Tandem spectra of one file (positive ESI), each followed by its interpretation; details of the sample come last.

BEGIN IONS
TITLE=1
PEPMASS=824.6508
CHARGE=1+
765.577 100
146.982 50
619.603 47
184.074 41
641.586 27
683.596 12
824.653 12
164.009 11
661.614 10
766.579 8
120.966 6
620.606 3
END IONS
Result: Tentatively the lipid PC O-38:1 (C46H92NO7P, [M+Na]+). Retention time: 3870 s.
Fragment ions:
146.982: C2H5NaO4P+
164.009: C2H8NNaO4P+
765.577: C43H83NaO7P+ (C3H9N lost)
824.653: C46H92NNaO7P+ precursor

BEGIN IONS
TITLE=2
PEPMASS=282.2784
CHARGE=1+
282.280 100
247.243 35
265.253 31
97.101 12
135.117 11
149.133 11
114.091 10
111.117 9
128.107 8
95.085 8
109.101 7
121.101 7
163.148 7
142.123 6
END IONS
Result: Tentatively the lipid FA 18:1 amide (C18H35NO, [M+H]+). Retention time: 3871 s.
Fragment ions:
95.085: C7H11+
97.101: C7H13+
109.101: C8H13+
111.117: C8H15+
114.091: C6H12NO+
121.101: C9H13+
128.107: C7H14NO+
135.117: C10H15+
142.123: C8H16NO+
149.133: C11H17+
247.243: C18H31+ (H2O + NH3 lost)
265.253: C18H33O+ (NH3 lost)
282.280: C18H36NO+ precursor

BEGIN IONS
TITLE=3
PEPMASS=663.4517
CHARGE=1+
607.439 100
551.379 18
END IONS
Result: The ion is C42H64O4P+. A better scan would help confirm this. Much of the strong signal is not assigned to this ion. Retention time: 3877 s.

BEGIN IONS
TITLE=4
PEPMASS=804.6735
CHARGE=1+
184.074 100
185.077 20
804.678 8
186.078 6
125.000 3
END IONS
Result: Ion formula probably C46H93NO7P+. The selected precursor is its M+2 isotope peak. Retention time: 3880 s.

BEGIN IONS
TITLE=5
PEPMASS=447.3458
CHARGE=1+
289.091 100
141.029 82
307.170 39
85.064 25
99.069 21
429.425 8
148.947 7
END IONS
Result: Ion formula probably C28H47O4+. A better scan would help confirm this. Much of the strong signal is not assigned to this ion. Retention time: 3890 s.

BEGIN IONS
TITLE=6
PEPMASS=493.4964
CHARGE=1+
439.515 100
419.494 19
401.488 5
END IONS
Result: Ion formula probably C33H65O2+. A better scan would help confirm this. Much of the strong signal is not assigned to this ion. Retention time: 3895 s.

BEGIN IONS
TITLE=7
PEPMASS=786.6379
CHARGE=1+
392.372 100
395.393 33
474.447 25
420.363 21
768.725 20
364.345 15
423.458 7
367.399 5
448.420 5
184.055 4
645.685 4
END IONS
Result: The ion is C45H89NO7P+. A better scan would help confirm this. Much of the strong signal is not assigned to this ion. Retention time: 3897 s.

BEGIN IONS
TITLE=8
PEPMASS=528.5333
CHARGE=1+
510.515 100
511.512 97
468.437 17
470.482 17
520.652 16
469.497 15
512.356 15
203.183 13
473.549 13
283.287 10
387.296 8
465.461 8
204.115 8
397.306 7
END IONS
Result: Ion formula probably C33H70NO3+. A better scan would help confirm this. Retention time: 3898 s.

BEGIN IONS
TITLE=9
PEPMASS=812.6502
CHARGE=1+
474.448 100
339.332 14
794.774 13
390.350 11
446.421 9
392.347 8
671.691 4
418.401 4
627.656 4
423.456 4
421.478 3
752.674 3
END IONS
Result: The ion is C47H91NO7P+. A better scan would help confirm this. Retention time: 3901 s.

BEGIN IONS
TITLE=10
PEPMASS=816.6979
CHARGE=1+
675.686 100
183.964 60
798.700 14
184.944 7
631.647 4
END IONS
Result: Ion formula probably C47H96N2O6P+. The selected precursor is its M+1 isotope peak. Retention time: 3903 s.

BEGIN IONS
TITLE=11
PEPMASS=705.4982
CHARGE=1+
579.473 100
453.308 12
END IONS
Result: Ion formula probably C45H70O4P+. A better scan would help confirm this. Retention time: 3904 s.

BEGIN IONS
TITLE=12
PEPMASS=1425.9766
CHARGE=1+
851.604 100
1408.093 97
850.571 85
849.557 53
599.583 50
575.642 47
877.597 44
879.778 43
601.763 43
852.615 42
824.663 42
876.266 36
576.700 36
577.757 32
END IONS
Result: Ion formula probably C79H143O17P2+. Another ion of the same compound would help confirm this. Much of the strong signal is not assigned to this ion. Retention time: 3911 s.

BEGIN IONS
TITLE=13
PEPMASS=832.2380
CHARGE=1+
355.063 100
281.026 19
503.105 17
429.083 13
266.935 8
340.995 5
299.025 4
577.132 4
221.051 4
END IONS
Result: Reads as siloxane background ion. A better scan would help confirm this. Retention time: 3913 s.

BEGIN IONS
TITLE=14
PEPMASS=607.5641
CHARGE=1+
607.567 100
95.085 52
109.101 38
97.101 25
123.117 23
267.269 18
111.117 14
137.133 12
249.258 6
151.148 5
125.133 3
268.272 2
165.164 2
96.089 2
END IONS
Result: The ion is C39H75O4+. Likely class: Glycerolipids. Retention time: 3913 s.
Fragment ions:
95.085: C7H11+
97.101: C7H13+
109.101: C8H13+
111.117: C8H15+
123.117: C9H15+
125.133: C9H17+
137.133: C10H17+
151.148: C11H19+
165.164: C12H21+
249.258: C18H33+
267.269: C18H35O+
607.567: C39H75O4+ precursor

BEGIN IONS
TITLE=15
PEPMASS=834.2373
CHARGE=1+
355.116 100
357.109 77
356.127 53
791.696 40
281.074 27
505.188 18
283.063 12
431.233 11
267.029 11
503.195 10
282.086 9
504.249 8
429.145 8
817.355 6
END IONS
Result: Reads as siloxane background ion. A better scan would help confirm this. Retention time: 3913 s.

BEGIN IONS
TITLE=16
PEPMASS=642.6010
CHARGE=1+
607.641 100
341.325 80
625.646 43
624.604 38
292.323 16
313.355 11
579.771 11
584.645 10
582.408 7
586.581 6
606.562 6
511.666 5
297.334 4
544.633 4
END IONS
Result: Ion formula probably C39H80NO5+. Retention time: 3914 s.

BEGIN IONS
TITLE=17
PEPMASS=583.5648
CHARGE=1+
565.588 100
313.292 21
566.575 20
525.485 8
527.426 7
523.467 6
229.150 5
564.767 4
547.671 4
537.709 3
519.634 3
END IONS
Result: Ion formula probably C37H75O4+. A better scan would help confirm this. Retention time: 3917 s.

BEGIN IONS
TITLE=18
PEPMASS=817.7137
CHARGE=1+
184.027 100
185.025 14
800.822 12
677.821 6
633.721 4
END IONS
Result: Ion formula probably C47H98N2O6P+. A better scan would help confirm this. Retention time: 3919 s.

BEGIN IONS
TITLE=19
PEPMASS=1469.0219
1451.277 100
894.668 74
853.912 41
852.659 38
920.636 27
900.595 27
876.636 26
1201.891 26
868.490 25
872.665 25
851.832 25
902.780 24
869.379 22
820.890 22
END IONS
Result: Ion formula probably C81H148NO17P2+. A better scan would help confirm this. Much of the strong signal is not assigned to this ion. Retention time: 3920 s.

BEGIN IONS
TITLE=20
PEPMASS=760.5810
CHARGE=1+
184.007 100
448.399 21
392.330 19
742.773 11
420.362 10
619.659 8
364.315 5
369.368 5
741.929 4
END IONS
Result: Ion formula probably C42H83NO8P+. A better scan would help confirm this. Retention time: 3921 s.
Fragment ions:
420.362: C23H51NO3P+
448.399: C25H54NO5+

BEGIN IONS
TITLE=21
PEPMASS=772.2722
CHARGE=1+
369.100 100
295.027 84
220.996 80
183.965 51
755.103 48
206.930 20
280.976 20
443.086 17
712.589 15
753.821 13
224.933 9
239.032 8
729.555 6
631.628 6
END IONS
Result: Reads as siloxane background ion. A better scan would help confirm this. Retention time: 3927 s.

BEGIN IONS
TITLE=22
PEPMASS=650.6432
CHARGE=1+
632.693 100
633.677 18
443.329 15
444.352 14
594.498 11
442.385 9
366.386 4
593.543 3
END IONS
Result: Ion formula probably C42H84NO3+. A better scan would help confirm this. Retention time: 3937 s.

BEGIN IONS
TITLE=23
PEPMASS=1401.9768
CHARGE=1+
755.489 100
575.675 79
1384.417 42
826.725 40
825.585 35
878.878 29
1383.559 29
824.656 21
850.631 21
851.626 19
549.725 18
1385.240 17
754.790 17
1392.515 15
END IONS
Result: Ion formula probably C77H143O17P2+. Another ion of the same compound would help confirm this. Much of the strong signal is not assigned to this ion. Retention time: 3939 s.

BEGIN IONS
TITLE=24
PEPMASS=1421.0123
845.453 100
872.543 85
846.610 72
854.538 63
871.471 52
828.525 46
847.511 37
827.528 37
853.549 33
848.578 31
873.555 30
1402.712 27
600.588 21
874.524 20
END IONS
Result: Ion formula probably C77H146NO17P2+. The selected precursor is its M+2 isotope peak. Retention time: 3939 s.

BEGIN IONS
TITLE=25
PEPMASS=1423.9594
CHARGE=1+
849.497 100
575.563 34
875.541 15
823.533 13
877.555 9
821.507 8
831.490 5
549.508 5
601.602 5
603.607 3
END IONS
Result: Ion formula probably C77H142NaO17P2+. A better scan would help confirm this. Much of the strong signal is not assigned to this ion. Retention time: 3940 s.

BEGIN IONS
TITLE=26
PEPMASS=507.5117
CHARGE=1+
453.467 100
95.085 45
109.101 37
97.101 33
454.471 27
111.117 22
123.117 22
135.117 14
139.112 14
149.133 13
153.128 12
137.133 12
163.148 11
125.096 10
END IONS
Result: Ion formula probably C34H67O2+. Retention time: 3948 s.
Fragment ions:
95.085: C7H11+
97.101: C7H13+
109.101: C8H13+
111.117: C8H15+
123.117: C9H15+
125.096: C8H13O+
135.117: C10H15+
137.133: C10H17+
139.112: C9H15O+
149.133: C11H17+
153.128: C10H17O+
163.148: C12H19+
453.467: C30H61O2+ (C4H6 lost)

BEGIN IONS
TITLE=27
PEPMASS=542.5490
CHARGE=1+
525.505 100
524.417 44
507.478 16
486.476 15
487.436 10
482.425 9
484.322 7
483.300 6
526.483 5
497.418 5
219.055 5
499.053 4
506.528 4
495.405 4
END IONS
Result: Ion formula probably C34H72NO3+. A better scan would help confirm this. Retention time: 3950 s.

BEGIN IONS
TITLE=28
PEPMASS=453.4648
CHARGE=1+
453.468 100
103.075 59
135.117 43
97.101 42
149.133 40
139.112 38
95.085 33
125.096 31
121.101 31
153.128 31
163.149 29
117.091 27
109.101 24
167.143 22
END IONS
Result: [M+H]+ of C30H60O2; a weak lead is methyl nonacosanoate, CCCCCCCCCCCCCCCCCCCCCCCCCCCCC(=O)OC or something close to it. Likely class: Fatty Acyls. Retention time: 3950 s.
Candidates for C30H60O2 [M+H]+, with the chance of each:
methyl nonacosanoate, CCCCCCCCCCCCCCCCCCCCCCCCCCCCC(=O)OC 0.37
ethyl octacosanoate, CCCCCCCCCCCCCCCCCCCCCCCCCCCC(=O)OCC 0.06
Octyl docosanoate, CCCCCCCCCCCCCCCCCCCCCC(=O)OCCCCCCCC 0.04
other 0.53
Fragment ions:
95.085: C7H11+
97.101: C7H13+
103.075: C5H11O2+
109.101: C8H13+
117.091: C6H13O2+
121.101: C9H13+
125.096: C8H13O+
135.117: C10H15+
139.112: C9H15O+
149.133: C11H17+
153.128: C10H17O+
163.149: C12H19+
167.143: C11H19O+
453.468: C30H61O2+ precursor

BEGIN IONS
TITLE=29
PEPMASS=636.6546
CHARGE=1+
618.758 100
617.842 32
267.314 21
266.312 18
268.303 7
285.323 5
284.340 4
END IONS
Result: Reads as inorganic or metal-containing ion. Retention time: 3954 s.

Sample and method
Organism or sample type: Homo sapiens
Instrument: LTQ Orbitrap Velos
Preparation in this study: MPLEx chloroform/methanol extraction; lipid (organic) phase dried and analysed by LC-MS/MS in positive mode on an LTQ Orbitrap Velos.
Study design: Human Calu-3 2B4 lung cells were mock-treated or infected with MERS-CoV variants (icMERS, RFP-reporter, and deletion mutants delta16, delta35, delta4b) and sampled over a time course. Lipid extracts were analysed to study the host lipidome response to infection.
Method: lipidomics, positive mode
Material: Calu-3 2B4 cells
Time: 12 hours
Treatment: mock infection
Dataset: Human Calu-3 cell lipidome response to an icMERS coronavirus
